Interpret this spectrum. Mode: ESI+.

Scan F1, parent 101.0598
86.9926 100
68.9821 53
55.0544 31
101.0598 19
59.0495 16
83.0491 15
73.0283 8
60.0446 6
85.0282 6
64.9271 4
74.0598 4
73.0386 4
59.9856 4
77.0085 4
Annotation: Ion C5H9O2+, likely [M+H]+ of C5H8O2; structure open. Much of the strong signal is not assigned to this ion. Observed at 0.5 min.

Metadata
Sample origin: Mus musculus
Instrument: Q Exactive HF
Material: pancreatic islets
Dataset: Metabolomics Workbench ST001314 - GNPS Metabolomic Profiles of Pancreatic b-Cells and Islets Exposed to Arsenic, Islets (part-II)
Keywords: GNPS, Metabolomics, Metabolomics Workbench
